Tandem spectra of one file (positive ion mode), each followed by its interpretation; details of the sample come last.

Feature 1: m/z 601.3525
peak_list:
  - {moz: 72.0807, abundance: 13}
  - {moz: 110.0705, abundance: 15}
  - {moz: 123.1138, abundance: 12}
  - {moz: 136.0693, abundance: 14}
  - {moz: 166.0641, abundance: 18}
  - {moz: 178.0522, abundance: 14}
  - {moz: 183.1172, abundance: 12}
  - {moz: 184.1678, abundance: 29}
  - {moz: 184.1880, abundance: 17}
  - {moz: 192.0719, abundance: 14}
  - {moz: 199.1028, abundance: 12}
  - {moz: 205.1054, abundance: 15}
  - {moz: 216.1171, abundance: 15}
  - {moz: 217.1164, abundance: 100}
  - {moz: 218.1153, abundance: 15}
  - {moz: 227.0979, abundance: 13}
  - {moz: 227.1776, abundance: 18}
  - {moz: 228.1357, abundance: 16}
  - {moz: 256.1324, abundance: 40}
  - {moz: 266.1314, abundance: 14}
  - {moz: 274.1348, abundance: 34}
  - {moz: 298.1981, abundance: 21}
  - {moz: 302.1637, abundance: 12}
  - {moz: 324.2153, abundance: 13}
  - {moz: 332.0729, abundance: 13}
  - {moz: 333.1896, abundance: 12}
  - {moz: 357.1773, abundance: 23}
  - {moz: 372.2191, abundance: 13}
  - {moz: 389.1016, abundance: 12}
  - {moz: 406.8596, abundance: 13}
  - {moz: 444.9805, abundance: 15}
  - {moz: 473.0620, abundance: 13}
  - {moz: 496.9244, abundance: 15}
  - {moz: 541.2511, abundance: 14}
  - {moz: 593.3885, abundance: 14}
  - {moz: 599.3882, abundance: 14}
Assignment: By mass alone: 72.0807 C4H10N+. tR 192 s.

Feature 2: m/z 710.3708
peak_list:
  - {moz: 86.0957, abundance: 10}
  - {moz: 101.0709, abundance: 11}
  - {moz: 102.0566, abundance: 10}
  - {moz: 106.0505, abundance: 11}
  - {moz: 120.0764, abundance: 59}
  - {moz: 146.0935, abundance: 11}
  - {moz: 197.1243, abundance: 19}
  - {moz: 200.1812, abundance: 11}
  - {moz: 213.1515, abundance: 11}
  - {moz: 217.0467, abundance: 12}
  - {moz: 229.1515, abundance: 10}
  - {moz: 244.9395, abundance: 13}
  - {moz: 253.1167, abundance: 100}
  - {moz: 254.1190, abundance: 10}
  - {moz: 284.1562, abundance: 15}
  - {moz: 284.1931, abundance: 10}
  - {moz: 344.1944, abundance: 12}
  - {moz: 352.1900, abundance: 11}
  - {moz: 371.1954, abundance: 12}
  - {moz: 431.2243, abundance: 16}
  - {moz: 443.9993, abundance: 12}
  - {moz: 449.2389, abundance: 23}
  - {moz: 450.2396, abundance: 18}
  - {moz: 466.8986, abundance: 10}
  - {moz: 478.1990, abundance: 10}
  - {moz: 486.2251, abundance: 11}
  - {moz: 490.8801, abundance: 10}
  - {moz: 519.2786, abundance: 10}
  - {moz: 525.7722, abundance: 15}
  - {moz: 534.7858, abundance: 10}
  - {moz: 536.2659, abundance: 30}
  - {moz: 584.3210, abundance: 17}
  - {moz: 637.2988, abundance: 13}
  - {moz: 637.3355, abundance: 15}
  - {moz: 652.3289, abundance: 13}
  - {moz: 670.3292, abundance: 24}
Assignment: By mass alone: 101.0709 C4H9N2O+, 86.0957 C5H12N+. tR 249 s.

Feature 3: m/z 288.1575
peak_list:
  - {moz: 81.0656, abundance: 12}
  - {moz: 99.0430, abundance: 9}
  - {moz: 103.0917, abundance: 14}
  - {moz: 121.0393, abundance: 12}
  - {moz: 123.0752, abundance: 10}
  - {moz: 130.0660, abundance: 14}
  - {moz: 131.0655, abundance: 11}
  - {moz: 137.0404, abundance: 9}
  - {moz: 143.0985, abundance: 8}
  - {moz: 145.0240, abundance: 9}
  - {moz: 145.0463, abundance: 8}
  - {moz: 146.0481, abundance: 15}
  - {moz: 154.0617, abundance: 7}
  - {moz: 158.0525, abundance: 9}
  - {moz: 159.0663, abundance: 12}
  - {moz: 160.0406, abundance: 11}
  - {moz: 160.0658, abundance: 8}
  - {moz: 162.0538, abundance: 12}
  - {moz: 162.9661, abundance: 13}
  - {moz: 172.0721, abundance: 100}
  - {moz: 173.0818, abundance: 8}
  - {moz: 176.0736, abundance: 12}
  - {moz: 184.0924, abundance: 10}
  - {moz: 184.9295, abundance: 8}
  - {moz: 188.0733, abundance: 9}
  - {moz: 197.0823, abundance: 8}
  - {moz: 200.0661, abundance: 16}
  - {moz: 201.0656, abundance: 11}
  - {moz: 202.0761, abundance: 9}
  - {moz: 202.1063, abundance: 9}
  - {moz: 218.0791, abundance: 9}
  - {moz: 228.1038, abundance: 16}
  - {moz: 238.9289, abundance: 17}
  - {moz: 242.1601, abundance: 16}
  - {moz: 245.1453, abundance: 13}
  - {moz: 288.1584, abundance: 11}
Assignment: Ion formula C17H22NO3+; adduct and structure open. This scan alone may not settle the call. Some main peaks are unassigned, so the spectrum may be mixed. tR 300 s.

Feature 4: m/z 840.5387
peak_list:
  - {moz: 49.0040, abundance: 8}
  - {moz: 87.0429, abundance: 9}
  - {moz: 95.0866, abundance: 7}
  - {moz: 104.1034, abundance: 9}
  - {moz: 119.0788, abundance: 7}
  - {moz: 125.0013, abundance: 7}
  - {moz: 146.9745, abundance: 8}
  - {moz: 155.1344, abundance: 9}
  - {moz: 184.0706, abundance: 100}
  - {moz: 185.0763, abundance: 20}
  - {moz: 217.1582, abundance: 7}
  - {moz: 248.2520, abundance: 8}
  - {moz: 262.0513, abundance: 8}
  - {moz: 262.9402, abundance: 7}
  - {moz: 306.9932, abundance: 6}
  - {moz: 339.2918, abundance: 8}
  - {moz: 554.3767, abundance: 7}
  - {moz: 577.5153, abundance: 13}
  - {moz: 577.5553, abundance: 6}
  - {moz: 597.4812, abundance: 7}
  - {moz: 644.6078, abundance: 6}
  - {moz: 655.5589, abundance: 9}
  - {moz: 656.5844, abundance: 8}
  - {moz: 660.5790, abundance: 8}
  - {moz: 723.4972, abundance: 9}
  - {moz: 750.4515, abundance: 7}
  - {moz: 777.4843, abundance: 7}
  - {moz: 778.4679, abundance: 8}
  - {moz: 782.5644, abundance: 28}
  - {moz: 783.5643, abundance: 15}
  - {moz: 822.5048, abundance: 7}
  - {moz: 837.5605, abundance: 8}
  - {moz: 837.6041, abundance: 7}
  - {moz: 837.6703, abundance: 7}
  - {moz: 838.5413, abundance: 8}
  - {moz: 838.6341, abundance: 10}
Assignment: By mass alone: 95.0866 C7H11+, 87.0429 C4H7O2+. tR 563 s.

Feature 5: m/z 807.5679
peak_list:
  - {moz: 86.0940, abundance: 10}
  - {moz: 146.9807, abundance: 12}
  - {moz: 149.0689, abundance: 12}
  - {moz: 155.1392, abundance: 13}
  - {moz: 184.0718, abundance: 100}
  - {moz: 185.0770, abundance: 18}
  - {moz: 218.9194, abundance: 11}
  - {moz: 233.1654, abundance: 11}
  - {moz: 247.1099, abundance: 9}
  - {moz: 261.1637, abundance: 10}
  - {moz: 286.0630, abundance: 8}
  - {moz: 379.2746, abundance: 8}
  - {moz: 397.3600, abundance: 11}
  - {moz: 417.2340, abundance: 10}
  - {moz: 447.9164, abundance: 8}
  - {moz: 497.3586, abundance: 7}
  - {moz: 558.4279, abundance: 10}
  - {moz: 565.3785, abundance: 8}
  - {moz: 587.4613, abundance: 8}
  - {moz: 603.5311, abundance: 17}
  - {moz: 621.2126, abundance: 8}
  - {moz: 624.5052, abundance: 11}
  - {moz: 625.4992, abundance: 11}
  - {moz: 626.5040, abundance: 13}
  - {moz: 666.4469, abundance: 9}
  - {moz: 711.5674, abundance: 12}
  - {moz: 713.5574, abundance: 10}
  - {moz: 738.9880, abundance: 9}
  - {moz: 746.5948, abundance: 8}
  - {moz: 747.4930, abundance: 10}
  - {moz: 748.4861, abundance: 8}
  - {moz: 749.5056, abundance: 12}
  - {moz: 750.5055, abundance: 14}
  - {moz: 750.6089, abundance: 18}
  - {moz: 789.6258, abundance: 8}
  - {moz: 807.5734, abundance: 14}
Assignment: Best ion formula, uncertain: C45H80N2O8P+. tR 703 s.
Peaks:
  750.5055 C42H73NO8P+ loss of C3H7N
  749.5056 C43H74O8P+ loss of C2H6N2
  748.4861 C42H71NO8P+ loss of C3H9N
  747.4930 C43H72O8P+ loss of C2H8N2
  666.4469 C37H65NO7P+ loss of C8H15NO
  558.4279 C31H61NO5P+
  261.1637 C20H21+

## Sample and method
Study organism: Homo sapiens
Acquired on: maXis
Preparation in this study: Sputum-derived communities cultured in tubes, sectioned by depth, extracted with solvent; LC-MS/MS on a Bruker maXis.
This injection: material: sputum culture section
Dataset: 3D WinCF Tubes
